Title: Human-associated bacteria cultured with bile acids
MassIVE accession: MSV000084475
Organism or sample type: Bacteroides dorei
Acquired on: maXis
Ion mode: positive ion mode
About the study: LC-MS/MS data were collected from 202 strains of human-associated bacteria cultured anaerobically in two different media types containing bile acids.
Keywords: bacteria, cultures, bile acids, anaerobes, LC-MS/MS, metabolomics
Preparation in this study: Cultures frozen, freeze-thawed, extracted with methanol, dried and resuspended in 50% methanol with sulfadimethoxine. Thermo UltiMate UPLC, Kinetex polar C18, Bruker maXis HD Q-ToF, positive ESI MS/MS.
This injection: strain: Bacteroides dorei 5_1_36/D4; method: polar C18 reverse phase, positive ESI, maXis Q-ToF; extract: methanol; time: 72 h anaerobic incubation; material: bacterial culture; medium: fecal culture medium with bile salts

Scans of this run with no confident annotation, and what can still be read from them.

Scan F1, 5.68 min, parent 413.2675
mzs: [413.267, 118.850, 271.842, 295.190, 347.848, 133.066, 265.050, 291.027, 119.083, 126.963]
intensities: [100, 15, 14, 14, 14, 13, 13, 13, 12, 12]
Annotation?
Ion formula probably C24H38NaO4+. This scan alone may not settle the call. Some main peaks are unassigned, so the spectrum may be mixed.

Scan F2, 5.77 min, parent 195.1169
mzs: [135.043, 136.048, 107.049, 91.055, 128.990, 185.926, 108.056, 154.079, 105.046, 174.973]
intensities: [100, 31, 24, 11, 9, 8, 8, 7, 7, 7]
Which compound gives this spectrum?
Ion formula probably C15H15+. Possibly formed in the source. Some main peaks are unassigned, so the spectrum may be mixed.

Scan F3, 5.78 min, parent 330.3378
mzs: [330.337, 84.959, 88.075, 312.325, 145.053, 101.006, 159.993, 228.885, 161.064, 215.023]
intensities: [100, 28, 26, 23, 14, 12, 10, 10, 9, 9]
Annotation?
Ion formula probably C20H44NO2+.

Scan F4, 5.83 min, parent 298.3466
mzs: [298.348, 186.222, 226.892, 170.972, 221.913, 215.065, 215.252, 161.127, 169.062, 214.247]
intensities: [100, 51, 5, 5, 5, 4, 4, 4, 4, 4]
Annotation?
Ion formula probably C20H44N+. Likely class: Organonitrogen compounds. Estimated probability 0.89.
Peak formulas, by exact mass: m/z 186.222 C12H28N+ | m/z 298.348 C20H44N+ (precursor)

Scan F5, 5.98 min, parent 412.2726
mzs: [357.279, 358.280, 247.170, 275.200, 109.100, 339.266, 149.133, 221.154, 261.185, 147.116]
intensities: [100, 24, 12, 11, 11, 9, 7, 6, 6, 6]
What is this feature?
By mass alone: 149.133 C11H17+, 147.116 C11H15+.

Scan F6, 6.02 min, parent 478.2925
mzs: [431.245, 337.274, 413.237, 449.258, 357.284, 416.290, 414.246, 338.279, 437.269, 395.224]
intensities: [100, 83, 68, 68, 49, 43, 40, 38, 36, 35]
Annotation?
Composition C23H45NO7P+; not identified further. This scan alone may not settle the call.

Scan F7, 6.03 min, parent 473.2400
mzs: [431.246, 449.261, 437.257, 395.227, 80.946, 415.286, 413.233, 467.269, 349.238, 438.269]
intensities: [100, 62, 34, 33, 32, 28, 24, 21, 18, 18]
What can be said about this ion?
No confident match or formula.

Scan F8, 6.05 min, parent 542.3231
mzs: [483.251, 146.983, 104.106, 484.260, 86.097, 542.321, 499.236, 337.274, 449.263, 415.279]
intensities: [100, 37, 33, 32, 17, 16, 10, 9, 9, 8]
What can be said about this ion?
Ion formula probably C26H50NNaO7P+.

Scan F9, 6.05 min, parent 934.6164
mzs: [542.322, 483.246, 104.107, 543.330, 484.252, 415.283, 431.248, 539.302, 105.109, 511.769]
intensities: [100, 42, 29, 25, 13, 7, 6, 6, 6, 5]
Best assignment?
Ion formula probably C50H90NNaO11P+. Another ion of the same compound would help confirm this. Estimated probability 0.73.
Peak formulas, by exact mass: m/z 104.107 C5H14NO+

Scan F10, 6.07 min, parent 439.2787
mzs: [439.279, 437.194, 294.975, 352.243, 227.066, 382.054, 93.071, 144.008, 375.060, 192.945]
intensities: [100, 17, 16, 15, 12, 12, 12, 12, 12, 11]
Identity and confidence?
Ion formula probably C21H40N2NaO6+. This scan alone may not settle the call.

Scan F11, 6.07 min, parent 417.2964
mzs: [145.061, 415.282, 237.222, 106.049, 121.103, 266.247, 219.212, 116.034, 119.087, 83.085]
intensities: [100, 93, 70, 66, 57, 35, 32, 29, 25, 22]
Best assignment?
Ion formula probably C21H41N2O6+.

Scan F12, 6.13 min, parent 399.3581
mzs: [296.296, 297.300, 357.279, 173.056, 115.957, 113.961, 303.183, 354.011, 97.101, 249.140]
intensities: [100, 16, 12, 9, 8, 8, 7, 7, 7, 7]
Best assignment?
C23H47N2O3+; most likely C23H46N2O3 as [M+H]+. No structure assigned. Likely class: Carboxylic acids and derivatives. Estimated probability 0.88.
Peak formulas, by exact mass: m/z 97.101 C7H13+ | m/z 296.296 C19H38NO+
Structure candidates for C23H46N2O3 [M+H]+, most likely first: 46% pendecamaine, CCCCCCCCCCCCCCCC(=O)NCCC[N+](C)(C)CC(=O)[O-] | 54% not listed

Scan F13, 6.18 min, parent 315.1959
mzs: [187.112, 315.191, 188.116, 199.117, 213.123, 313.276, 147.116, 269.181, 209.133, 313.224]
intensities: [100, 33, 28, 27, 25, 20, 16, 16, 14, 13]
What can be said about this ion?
[M+H]+ of C20H26O3; probably CC(C)c1ccc2c(c1)C(=O)CC1C(C)(C(=O)O)CCCC21C or a near isomer.

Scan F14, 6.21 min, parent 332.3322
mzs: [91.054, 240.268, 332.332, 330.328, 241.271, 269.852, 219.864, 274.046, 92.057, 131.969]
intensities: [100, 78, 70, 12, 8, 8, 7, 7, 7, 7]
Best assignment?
[M]+ of C23H42N; probably Benzyl-dimethyl-tetradecylammonium, CCCCCCCCCCCCCC[N+](C)(C)Cc1ccccc1 or a near isomer. Likely class: Benzene and substituted derivatives. This scan alone may not settle the call. Estimated probability 0.83.
Peak formulas, by exact mass: m/z 91.054 C7H7+ | m/z 240.268 C16H34N+ (C7H8 lost) | m/z 332.332 C23H42N+ (precursor)
Structure candidates for C23H42N [M]+, most likely first: 35% Benzyl-dimethyl-tetradecylammonium, CCCCCCCCCCCCCC[N+](C)(C)Cc1ccccc1 | 3% benzyl-dodecyl-methyl-propylazanium, CCCCCCCCCCCC[N+](C)(CCC)Cc1ccccc1 | 62% not listed

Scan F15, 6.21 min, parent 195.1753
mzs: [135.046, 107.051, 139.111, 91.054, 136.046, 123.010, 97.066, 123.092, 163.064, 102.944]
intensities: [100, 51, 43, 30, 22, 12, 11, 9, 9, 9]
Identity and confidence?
Composition C13H23O+; not identified further. This scan alone may not settle the call. Some main peaks are unassigned, so the spectrum may be mixed.

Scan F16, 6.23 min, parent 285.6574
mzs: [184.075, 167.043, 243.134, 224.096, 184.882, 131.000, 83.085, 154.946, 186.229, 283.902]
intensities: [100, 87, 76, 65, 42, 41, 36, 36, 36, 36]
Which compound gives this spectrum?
By mass alone: 83.085 C6H11+.

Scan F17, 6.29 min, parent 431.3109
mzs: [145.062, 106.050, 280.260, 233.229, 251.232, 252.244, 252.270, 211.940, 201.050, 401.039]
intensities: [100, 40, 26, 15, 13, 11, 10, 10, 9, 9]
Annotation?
Ion formula probably C22H43N2O6+. This scan alone may not settle the call. Estimated probability 0.79.
Peak formulas, by exact mass: m/z 106.050 C3H8NO3+ | m/z 145.062 C5H9N2O3+ | m/z 201.050 C7H9N2O5+

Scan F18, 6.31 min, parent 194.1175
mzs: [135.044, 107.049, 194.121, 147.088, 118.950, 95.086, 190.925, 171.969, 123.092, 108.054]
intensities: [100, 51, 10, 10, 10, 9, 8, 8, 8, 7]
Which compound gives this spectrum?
Composition C11H16NO2+; not identified further. This scan alone may not settle the call. Estimated probability 0.98.
Peak formulas, by exact mass: m/z 95.086 C7H11+ (C4H5NO2 lost) | m/z 107.049 C7H7O+ (C4H9NO lost) | m/z 135.044 C8H7O2+ (C3H9N lost)

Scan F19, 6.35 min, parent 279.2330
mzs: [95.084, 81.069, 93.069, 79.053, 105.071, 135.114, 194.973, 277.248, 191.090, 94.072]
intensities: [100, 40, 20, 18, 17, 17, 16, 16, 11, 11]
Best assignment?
Ion formula probably C18H31O2+.

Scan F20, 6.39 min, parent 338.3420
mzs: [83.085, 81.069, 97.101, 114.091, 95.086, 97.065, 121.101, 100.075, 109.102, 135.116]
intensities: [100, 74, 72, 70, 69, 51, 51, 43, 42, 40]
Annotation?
C22H44NO+; most likely C22H43NO as [M+H]+. No structure assigned. Likely class: Fatty Acyls. Estimated probability 0.96.
Peak formulas, by exact mass: m/z 81.069 C6H9+ | m/z 83.085 C6H11+ | m/z 95.086 C7H11+ | m/z 97.065 C6H9O+ | m/z 97.101 C7H13+ | m/z 100.075 C5H10NO+ | m/z 114.091 C6H12NO+ | m/z 121.101 C9H13+ | m/z 135.116 C10H15+

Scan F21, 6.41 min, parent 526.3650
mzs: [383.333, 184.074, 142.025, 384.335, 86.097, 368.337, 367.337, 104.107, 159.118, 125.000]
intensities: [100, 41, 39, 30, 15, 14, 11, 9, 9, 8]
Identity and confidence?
By mass alone: 104.107 C5H14NO+, 86.097 C5H12N+.

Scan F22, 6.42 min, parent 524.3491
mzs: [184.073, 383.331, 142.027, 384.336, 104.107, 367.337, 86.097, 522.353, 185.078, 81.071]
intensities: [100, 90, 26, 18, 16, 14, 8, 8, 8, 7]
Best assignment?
By mass alone: 104.107 C5H14NO+, 86.097 C5H12N+. Candidate ion formulas, none certain: C31H46N3O4+ 0.18.

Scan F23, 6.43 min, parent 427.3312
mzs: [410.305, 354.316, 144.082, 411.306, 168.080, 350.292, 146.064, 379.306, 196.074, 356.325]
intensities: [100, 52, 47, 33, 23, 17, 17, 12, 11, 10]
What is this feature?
Ion formula probably C27H43N2O2+. Estimated probability 0.66.
Peak formulas, by exact mass: m/z 168.080 C12H10N+ | m/z 350.292 C21H38N2O2+• | m/z 354.316 C25H40N+ (C2H3NO2 lost) | m/z 410.305 C27H40NO2+ (NH3 lost)

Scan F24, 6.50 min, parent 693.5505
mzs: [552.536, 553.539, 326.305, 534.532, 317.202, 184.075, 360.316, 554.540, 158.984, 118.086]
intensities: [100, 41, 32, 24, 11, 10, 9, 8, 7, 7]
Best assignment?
Ion formula probably C37H78N2O7P+. Likely class: Organic phosphoric acids and derivatives. This scan alone may not settle the call. Estimated probability 0.87.
Peak formulas, by exact mass: m/z 118.086 C5H12NO2+ | m/z 158.984 C5H4O4P+ | m/z 184.075 C12H10NO+ | m/z 326.305 C20H40NO2+ | m/z 552.536 C35H70NO3+

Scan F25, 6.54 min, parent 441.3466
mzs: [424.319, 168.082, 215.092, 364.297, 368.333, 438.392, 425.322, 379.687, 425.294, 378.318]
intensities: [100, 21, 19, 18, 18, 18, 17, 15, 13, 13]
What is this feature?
Ion formula probably C28H45N2O2+. This scan alone may not settle the call.

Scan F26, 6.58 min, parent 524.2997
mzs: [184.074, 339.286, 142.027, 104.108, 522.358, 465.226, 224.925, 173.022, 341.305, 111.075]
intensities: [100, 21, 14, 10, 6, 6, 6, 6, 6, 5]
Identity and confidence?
Tentatively the lipid LPS 18:1 (C24H46NO9P, [M+H]+). Estimated probability 0.58.
Peak formulas, by exact mass: m/z 142.027 C2H9NO4P+ | m/z 184.074 C5H15NO4P+ | m/z 341.305 C21H41O3+ | m/z 465.226 C21H38O9P+ (C3H9N lost)

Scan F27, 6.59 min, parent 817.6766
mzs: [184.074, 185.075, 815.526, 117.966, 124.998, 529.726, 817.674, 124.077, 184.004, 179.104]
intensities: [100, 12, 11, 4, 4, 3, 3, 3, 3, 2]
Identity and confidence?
Ion formula probably C46H94N2O7P+. This scan alone may not settle the call. Estimated probability 0.72.
Peak formulas, by exact mass: m/z 184.074 C5H15NO4P+ | m/z 817.674 C46H94N2O7P+ (precursor)

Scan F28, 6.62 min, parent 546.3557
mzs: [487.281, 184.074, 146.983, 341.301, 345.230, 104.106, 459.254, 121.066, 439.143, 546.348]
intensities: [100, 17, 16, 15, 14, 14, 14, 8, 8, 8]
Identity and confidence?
Ion formula probably C26H54NNaO7P+. Likely class: Glycerophospholipids. Estimated probability 0.84.
Peak formulas, by exact mass: m/z 121.066 C8H9O+ | m/z 146.983 C2H5NaO4P+ | m/z 487.281 C23H45NaO7P+ (C3H9N lost) | m/z 546.348 C26H54NNaO7P+ (precursor)

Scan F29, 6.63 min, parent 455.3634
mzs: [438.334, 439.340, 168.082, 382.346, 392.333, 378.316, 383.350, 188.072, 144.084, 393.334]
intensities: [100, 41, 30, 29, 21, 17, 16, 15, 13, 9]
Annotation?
Ion formula probably C29H47N2O2+. This scan alone may not settle the call. Estimated probability 0.78.
Peak formulas, by exact mass: m/z 378.316 C27H40N+ (C2H7NO2 lost) | m/z 382.346 C27H44N+ (C2H3NO2 lost) | m/z 392.333 C28H42N+ (CH5NO2 lost) | m/z 438.334 C29H44NO2+ (NH3 lost)

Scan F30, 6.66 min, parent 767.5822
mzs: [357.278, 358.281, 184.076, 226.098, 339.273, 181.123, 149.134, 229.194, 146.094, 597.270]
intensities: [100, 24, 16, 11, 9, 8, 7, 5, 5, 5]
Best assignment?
C48H79O7+; most likely C48H78O7 as [M+H]+. No structure assigned. Likely class: Steroids and steroid derivatives. Estimated probability 0.79.
Peak formulas, by exact mass: m/z 181.123 C11H17O2+ | m/z 226.098 C15H14O2+• | m/z 229.194 C17H25+ | m/z 357.278 C24H37O2+

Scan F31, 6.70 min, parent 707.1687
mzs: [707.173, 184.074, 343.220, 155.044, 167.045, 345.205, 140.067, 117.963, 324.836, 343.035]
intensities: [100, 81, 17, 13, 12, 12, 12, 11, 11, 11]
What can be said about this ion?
By mass alone: 155.044 C6H7N2O3+.

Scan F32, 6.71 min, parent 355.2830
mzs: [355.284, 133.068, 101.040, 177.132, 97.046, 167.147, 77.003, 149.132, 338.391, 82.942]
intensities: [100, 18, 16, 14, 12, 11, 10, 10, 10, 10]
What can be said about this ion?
Ion formula probably C21H39O4+. This scan alone may not settle the call.

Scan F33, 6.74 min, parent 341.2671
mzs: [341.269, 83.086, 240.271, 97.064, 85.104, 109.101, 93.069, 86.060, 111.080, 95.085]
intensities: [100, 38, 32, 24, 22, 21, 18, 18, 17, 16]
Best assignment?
By mass alone: 111.080 C7H11O+, 109.101 C8H13+, 95.085 C7H11+, 86.060 C4H8NO+, 83.086 C6H11+.

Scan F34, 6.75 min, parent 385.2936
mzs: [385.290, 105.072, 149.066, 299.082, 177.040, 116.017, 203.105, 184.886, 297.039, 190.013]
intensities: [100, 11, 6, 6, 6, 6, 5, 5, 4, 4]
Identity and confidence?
Likely siloxane background ion. This scan alone may not settle the call. Estimated probability 0.93.
